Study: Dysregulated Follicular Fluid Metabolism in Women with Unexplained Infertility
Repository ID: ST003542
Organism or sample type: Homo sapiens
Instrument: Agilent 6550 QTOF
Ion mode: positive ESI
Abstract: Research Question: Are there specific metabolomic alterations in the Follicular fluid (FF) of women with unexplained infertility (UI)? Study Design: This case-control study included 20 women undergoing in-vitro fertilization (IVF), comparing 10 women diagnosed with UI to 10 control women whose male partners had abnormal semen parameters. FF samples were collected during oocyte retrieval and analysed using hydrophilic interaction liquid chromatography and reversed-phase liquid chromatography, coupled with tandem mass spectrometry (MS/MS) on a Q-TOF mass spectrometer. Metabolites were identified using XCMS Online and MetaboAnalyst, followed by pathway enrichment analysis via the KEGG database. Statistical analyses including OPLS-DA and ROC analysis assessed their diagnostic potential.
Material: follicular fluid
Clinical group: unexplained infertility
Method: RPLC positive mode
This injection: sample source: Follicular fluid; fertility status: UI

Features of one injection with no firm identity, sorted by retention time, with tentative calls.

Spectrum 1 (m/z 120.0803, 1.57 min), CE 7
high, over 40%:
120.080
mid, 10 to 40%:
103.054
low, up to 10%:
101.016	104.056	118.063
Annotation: Ion formula probably C8H10N+.
Peaks: 103.054 C8H7+ loss of NH3 | 120.080 precursor

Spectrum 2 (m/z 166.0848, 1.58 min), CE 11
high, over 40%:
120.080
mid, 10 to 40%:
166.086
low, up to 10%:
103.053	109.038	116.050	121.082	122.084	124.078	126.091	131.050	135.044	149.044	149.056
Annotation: Likely formula C9H11NO2 ([M+H]+, ion C9H12NO2+).
Peaks: 103.053 C8H7+ loss of CH5NO2 | 120.080 C8H10N+ loss of CH2O2 | 166.086 precursor
Candidates, with the chance of each: Cinnamic acid, O=C(O)C=Cc1ccccc1 as [M+NH4]+, p=16% | Phenylalanine, NC(Cc1ccccc1)C(=O)O as [M+H]+, p=4% | none of these, p=80%

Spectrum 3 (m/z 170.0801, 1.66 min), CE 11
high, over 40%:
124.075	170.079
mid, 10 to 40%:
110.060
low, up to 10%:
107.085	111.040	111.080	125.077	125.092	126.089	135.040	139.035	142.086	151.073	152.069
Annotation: Likely formula C8H11NO3 ([M+H]+, ion C8H12NO3+).
Peaks: 110.060 C6H8NO+ loss of C2H4O2 | 111.080 C7H11O+ loss of CHNO2 | 124.075 C7H10NO+ loss of CH2O2 | 142.086 C7H12NO2+ loss of CO | 152.069 C8H10NO2+ loss of H2O | 170.079 precursor

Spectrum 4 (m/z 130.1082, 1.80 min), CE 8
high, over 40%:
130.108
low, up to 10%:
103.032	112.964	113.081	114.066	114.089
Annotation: Likely formula C4H11N5 ([M+H]+, ion C4H12N5+).
Peaks: 113.081 C4H9N4+ loss of NH3 | 130.108 precursor

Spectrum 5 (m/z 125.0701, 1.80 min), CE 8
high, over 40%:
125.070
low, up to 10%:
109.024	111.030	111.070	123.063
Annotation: Ion formula probably C6H9N2O+.

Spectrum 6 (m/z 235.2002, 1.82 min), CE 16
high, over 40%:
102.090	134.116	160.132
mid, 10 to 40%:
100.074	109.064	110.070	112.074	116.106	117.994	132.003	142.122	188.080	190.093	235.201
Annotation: Likely formula C11H26N2O3 ([M+H]+, ion C11H27N2O3+). Class: Organonitrogen compounds. A better scan would help confirm this.
Peaks: 100.074 C5H10NO+ loss of C6H17NO2 | 102.090 C5H12NO+ loss of C6H15NO2 | 109.064 C7H9O+ loss of C4H18N2O2 | 116.106 C6H14NO+ loss of C5H13NO2 | 134.116 C6H16NO2+ loss of C5H11NO | 142.122 C8H16NO+ loss of C3H11NO2 | 160.132 C8H18NO2+ loss of C3H9NO | 235.201 precursor
Candidates for C11H26N2O3 [M+H]+, with the chance of each: 1-[2-[bis(2-hydroxypropyl)amino]ethylamino]propan-2-ol, CC(O)CNCCN(CC(C)O)CC(C)O, p=19% | none of these, p=81%

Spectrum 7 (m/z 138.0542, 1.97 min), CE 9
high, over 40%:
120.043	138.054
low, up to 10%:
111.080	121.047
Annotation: Ion formula C7H8NO2+; adduct and structure open. A better scan would help confirm this.
Peaks: 120.043 C7H6NO+ loss of H2O | 138.054 precursor

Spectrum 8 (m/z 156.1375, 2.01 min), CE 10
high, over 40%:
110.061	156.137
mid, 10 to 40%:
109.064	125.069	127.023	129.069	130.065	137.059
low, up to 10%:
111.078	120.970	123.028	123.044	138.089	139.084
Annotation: Ion formula probably C9H18NO+. A better scan would help confirm this. Much of the strong signal is not assigned to this ion.

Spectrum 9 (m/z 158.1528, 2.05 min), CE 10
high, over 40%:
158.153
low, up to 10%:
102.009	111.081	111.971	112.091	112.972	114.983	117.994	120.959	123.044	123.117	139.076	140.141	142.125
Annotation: Ion formula probably C9H20NO+. A better scan would help confirm this.

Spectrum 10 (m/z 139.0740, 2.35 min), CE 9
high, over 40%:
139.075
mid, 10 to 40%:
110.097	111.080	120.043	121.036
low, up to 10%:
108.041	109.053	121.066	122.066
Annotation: Ion formula probably C8H11O2+. This ion alone may not settle the call.

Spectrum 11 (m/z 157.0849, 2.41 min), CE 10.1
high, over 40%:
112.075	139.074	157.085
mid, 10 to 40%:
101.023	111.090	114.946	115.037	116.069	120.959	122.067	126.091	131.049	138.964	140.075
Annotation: Ion formula probably C8H13O3+.

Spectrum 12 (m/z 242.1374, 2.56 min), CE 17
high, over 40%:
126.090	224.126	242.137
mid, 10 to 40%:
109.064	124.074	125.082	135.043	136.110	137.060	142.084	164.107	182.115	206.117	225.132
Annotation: Ion formula probably C12H20NO4+.
Peaks: 109.064 C7H9O+ loss of C5H11NO3 | 124.074 C7H10NO+ loss of C5H10O3 | 126.090 C7H12NO+ loss of C5H8O3 | 137.060 C8H9O2+ loss of C4H11NO2 | 164.107 C10H14NO+ loss of C2H6O3 | 206.117 C12H16NO2+ loss of 2 H2O | 224.126 C12H18NO3+ loss of H2O | 242.137 precursor

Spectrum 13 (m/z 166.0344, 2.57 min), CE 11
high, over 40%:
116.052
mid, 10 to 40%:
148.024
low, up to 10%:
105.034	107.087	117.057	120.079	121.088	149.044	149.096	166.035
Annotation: Losses from the precursor: H2O to 148.024. Candidate ion formulas, none certain: C5H12NOS2+, score 0.24.

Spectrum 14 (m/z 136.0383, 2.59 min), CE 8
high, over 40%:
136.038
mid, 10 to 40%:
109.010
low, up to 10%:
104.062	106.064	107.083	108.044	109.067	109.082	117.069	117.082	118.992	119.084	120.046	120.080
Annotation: Ion formula C7H6NO2+; adduct and structure open. A better scan would help confirm this.

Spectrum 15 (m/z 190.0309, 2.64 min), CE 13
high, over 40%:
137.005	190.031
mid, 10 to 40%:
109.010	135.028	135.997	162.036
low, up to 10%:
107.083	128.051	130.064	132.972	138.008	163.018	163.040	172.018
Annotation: Ion formula probably C10H8NOS+. The call may need more than this one scan.
Peaks: 109.010 C6H5S+ loss of C4H3NO | 130.064 C9H8N+ loss of COS | 135.997 C7H4OS+• | 137.005 C7H5OS+ loss of C3H3N | 162.036 C9H8NS+ loss of CO | 190.031 precursor

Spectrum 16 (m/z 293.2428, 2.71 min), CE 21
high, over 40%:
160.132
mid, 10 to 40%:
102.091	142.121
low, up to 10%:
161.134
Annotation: Tentatively Edetol, CC(O)CN(CCN(CC(C)O)CC(C)O)CC(C)O (C14H32N2O4, [M+H]+).
Peaks: 102.091 C5H12NO+ loss of C9H21NO3 | 142.121 C8H16NO+ loss of C6H17NO3 | 160.132 C8H18NO2+ loss of C6H15NO2
Candidates for C14H32N2O4 [M+H]+, with the chance of each: Edetol, CC(O)CN(CCN(CC(C)O)CC(C)O)CC(C)O, p=53% | none of these, p=47%

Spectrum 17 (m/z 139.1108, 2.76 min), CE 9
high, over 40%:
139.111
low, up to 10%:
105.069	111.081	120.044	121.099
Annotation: Ion formula C9H15O+; adduct and structure open. A better scan would help confirm this.

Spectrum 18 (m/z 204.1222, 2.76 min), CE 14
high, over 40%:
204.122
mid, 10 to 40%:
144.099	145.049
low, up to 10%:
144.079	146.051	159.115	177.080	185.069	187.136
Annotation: Ion formula C9H18NO4+; adduct and structure open. A better scan would help confirm this.

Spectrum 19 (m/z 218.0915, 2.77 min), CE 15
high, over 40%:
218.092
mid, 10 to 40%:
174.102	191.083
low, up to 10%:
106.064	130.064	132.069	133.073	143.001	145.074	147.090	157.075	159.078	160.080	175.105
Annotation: Ion formula probably C11H12N3O2+.
Peaks: 106.064 C7H8N+ loss of C4H4N2O2 | 130.064 C9H8N+ loss of C2H4N2O2 | 145.074 C9H9N2+ loss of C2H3NO2 | 147.090 C9H11N2+ loss of C2HNO2 | 157.075 C10H9N2+ loss of CH3NO2 | 159.078 C9H9N3+• | 174.102 C10H12N3+ loss of CO2 | 218.092 precursor

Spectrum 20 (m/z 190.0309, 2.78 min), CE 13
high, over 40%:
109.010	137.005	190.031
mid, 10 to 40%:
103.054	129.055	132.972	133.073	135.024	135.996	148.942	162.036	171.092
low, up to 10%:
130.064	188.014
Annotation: Ion formula probably C10H8NOS+.
Peaks: 103.054 C8H7+ loss of C2HNOS | 109.010 C6H5S+ loss of C4H3NO | 130.064 C9H8N+ loss of COS | 135.996 C7H4OS+• | 137.005 C7H5OS+ loss of C3H3N | 162.036 C9H8NS+ loss of CO | 190.031 precursor

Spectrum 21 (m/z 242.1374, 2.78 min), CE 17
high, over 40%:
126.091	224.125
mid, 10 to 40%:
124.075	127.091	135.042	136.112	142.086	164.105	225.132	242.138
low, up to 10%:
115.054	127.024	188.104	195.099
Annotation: Low-mass fragments fit 136.112 C9H14N+, 126.091 C7H12NO+, 124.075 C7H10NO+.

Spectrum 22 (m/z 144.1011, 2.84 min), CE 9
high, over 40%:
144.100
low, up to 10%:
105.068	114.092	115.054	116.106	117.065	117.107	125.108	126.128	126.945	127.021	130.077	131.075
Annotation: Ion formula probably C7H14NO2+.

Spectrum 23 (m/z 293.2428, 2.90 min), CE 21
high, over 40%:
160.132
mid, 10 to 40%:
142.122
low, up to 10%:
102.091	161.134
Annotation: Tentatively Edetol, CC(O)CN(CCN(CC(C)O)CC(C)O)CC(C)O (C14H32N2O4, [M+H]+).
Peaks: 102.091 C5H12NO+ loss of C9H21NO3 | 142.122 C8H16NO+ loss of C6H17NO3 | 160.132 C8H18NO2+ loss of C6H15NO2
Candidates for C14H32N2O4 [M+H]+, with the chance of each: Edetol, CC(O)CN(CCN(CC(C)O)CC(C)O)CC(C)O, p=53% | none of these, p=47%

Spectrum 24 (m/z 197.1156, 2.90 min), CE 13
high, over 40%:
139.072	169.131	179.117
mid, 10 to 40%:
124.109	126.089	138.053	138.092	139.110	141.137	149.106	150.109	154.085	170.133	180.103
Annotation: Low-mass fragments fit 154.085 C8H12NO2+, 149.106 C9H13N2+.

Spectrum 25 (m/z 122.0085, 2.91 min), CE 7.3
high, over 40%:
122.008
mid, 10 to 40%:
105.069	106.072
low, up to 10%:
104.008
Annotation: Ion formula probably C3H8NS2+.

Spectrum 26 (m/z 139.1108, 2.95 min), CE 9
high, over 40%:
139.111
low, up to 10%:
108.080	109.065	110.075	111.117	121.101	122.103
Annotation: Likely formula C9H14O ([M+H]+, ion C9H15O+).

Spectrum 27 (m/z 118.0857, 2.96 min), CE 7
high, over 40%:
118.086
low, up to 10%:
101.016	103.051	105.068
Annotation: Ion formula C5H12NO2+; adduct and structure open.

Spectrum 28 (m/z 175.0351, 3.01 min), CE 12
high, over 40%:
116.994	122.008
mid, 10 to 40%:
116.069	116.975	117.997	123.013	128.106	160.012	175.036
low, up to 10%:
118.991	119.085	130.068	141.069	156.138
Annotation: No annotation.

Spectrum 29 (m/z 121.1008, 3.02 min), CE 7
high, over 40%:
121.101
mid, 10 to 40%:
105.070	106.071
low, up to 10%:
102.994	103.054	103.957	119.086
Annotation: Ion formula C9H13+; adduct and structure open. This ion alone may not settle the call.
